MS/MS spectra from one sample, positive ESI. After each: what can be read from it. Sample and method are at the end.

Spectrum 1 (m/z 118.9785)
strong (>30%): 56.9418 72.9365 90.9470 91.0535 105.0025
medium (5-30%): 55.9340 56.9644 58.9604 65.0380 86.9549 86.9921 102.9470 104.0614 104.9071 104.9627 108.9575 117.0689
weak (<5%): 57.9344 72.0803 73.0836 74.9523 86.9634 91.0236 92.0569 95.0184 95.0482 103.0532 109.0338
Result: Likely inorganic or metal-containing ion. (p = 0.80). RT 10.9 min.

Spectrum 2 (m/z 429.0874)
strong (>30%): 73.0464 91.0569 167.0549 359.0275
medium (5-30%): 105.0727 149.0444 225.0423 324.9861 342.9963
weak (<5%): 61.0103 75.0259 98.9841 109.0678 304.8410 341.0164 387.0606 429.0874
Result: Likely siloxane background ion. (p = 0.95). RT 10.9 min.

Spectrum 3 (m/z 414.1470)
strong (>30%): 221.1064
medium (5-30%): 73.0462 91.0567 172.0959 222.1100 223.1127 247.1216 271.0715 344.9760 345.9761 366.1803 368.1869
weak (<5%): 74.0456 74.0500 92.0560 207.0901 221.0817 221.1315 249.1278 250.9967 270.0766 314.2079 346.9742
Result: C21H24N3O4S+; most likely C21H23N3O4S as [M+H]+. No structure assigned. RT 10.9 min.

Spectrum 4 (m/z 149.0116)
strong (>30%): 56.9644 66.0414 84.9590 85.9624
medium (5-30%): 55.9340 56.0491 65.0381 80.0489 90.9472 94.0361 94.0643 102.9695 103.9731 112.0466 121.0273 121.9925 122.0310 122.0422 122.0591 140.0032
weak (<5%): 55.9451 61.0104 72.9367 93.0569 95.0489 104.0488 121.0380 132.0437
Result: Likely calcium adduct ion: CaC3H9O4+. This scan alone may not settle the call. (p = 0.94). RT 10.9 min.

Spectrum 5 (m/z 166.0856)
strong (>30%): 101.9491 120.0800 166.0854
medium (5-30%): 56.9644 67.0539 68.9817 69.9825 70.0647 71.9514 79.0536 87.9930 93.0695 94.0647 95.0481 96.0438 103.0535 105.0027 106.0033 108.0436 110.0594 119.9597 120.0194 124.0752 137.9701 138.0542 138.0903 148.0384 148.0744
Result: Tentatively Phenylalanine, NC(Cc1ccccc1)C(=O)O (C9H11NO2, [M+H]+). (p = 0.59). RT 10.9 min.
Possible structures for C9H11NO2 [M+H]+ (probability): Phenylalanine, NC(Cc1ccccc1)C(=O)O: 0.59; other: 0.41
Peak formulas, by exact mass: 67.0539 = C5H7+ (C4H5NO2 lost); 70.0647 = C4H8N+ (C5H4O2 lost); 79.0536 = C6H7+ (C3H5NO2 lost); 93.0695 = C7H9+ (C2H3NO2 lost); 94.0647 = C6H8N+ (C3H4O2 lost); 95.0481 = C6H7O+ (C3H5NO lost); 96.0438 = C5H6NO+ (C4H6O lost); 103.0535 = C8H7+ (CH5NO2 lost); 108.0436 = C6H6NO+ (C3H6O lost); 110.0594 = C6H8NO+ (C3H4O lost); 120.0194 = C7H4O2+•; 120.0800 = C8H10N+ (CH2O2 lost); 124.0752 = C7H10NO+ (C2H2O lost); 138.0542 = C7H8NO2+ (C2H4 lost); 138.0903 = C8H12NO+ (CO lost); 148.0744 = C9H10NO+ (H2O lost); 166.0854 = C9H12NO2+ (precursor)

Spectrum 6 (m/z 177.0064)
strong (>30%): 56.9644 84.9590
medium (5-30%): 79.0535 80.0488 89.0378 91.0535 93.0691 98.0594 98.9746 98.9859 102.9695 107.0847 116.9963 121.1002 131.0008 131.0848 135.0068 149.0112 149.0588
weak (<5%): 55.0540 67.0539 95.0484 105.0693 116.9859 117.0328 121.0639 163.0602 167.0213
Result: Likely calcium adduct ion: CaC4H9O5+. (p = 0.90). RT 10.9 min.

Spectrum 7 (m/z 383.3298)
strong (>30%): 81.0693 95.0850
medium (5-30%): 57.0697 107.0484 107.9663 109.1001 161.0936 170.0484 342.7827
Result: C27H43O+; most likely C27H42O as [M+H]+. No structure assigned. (p = 0.87). RT 10.9 min.
Possible structures for C27H42O [M+H]+ (probability): 3,5-cholestadien-7-one, CC(C)CCCC(C)C1CCC2C3C(=O)C=C4C=CCCC4(C)C3CCC12C: 0.31; CC(C)CCCC(C)C1CCC2C3CCC4=CC=CC(=O)C4(C)C3CCC12C: 0.04; CC(C)CCCC(C)C1CCC2C3C(C=O)=C4C=CCCC4(C)C3CCC12C: 0.04; other: 0.61
Peak formulas, by exact mass: 57.0697 = C4H9+; 81.0693 = C6H9+; 95.0850 = C7H11+; 107.0484 = C7H7O+; 109.1001 = C8H13+

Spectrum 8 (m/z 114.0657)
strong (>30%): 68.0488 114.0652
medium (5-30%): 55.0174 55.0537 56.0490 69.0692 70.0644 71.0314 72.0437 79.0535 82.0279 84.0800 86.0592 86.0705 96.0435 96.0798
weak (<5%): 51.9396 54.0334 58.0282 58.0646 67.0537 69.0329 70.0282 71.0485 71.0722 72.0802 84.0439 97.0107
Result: C4H8N3O+; most likely C4H7N3O as [M+H]+. No structure assigned. RT 10.9 min.

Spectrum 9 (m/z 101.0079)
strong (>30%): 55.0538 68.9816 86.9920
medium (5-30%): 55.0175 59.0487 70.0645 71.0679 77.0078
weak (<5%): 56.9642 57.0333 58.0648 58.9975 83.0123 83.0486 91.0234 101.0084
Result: Likely magnesium adduct ion: MgC2H5O3+. (p = 0.97). RT 10.9 min.

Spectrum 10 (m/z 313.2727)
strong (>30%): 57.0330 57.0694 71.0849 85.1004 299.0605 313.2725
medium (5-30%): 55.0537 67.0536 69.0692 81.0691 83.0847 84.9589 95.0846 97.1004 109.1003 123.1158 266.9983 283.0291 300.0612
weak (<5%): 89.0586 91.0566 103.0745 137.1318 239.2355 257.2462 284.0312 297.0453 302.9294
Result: A weak lead: MG 16:0, C19H38O4, [M+H-H2O]+. (p = 0.63). RT 10.9 min.
Peak formulas, by exact mass: 55.0537 = C4H7+; 57.0330 = C3H5O+; 57.0694 = C4H9+; 67.0536 = C5H7+; 69.0692 = C5H9+; 71.0849 = C5H11+; 81.0691 = C6H9+; 83.0847 = C6H11+; 85.1004 = C6H13+; 95.0846 = C7H11+; 97.1004 = C7H13+; 109.1003 = C8H13+; 123.1158 = C9H15+ (C10H22O3 lost); 313.2725 = C19H37O3+ (precursor)

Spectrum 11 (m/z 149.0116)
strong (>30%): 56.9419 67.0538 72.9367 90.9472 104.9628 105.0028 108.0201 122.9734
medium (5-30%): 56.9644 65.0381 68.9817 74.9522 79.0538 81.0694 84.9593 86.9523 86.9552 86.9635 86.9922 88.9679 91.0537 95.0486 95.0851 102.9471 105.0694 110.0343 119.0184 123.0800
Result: Likely iron adduct ion: FeCH9N4O+. (p = 0.97). RT 10.9 min.

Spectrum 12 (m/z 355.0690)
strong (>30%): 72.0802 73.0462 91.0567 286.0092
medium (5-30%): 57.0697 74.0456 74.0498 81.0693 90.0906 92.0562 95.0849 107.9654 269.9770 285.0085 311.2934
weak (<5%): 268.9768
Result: Likely metal adduct ion. This scan alone may not settle the call. (p = 0.95). RT 10.9 min.

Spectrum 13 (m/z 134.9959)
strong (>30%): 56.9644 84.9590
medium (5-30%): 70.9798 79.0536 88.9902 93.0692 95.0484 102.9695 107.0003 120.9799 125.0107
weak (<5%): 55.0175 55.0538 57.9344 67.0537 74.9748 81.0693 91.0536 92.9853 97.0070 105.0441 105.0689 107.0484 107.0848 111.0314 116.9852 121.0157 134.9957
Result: Likely calcium adduct ion: CaC2H7O4+. (p = 0.78). RT 10.9 min.

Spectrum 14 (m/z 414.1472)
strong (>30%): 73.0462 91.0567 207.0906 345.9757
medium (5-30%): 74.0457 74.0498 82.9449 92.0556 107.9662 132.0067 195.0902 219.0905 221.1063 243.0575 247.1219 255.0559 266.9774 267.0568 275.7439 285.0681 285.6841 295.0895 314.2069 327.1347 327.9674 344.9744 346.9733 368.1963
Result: Ion formula probably C21H24N3O4S+. This scan alone may not settle the call. RT 10.9 min.

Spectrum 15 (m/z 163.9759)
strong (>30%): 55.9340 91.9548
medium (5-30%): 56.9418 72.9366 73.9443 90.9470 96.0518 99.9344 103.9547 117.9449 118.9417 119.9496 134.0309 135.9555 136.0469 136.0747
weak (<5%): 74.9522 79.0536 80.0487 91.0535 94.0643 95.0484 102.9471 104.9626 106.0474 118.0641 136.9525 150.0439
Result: Likely inorganic or metal-containing ion. (p = 0.80). RT 10.9 min.

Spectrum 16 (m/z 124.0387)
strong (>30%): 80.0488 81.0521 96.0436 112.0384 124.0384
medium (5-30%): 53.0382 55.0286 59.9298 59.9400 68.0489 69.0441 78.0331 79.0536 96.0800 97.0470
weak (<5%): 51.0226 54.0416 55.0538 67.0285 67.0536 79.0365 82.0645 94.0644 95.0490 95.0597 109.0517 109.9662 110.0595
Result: C6H6NO2+; most likely C6H5NO2 as [M+H]+. No structure assigned. (p = 0.80). RT 10.9 min.
Peak formulas, by exact mass: 53.0382 = C4H5+ (C2HNO2 lost); 68.0489 = C4H6N+ (C2O2 lost); 78.0331 = C5H4N+ (CH2O2 lost); 80.0488 = C5H6N+ (CO2 lost); 96.0436 = C5H6NO+ (CO lost); 124.0384 = C6H6NO2+ (precursor)

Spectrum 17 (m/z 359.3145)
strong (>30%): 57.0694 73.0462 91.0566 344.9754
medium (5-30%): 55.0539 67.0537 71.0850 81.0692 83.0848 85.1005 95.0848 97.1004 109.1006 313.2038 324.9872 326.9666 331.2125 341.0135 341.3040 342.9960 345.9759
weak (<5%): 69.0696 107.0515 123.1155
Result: Ion formula C21H43O4+; adduct and structure open. Some main peaks are unassigned, so the spectrum may be mixed. RT 10.9 min.

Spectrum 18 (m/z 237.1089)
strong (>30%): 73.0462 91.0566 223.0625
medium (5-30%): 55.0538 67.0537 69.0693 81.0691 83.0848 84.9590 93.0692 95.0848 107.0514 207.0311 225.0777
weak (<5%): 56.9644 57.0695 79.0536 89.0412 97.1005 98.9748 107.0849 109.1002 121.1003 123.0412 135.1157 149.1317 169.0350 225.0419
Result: Likely siloxane background ion. (p = 0.95). RT 10.9 min.

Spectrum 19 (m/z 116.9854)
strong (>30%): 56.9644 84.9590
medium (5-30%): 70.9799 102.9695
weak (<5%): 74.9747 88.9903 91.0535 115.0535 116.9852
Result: Likely inorganic or metal-containing ion. (p = 0.80). RT 11.0 min.

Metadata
Organism: Homo sapiens
MS platform: Orbitrap Fusion Lumos
Preparation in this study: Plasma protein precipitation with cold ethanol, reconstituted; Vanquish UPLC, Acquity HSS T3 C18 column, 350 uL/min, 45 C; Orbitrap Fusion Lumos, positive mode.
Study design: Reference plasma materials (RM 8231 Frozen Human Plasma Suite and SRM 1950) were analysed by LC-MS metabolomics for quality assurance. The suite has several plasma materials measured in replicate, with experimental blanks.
Method: C18 HSS T3, positive mode
Extract: cold ethanol protein precipitation
Material: plasma (NIST RM 8231 suite)
Group: suite 2 material C
Title: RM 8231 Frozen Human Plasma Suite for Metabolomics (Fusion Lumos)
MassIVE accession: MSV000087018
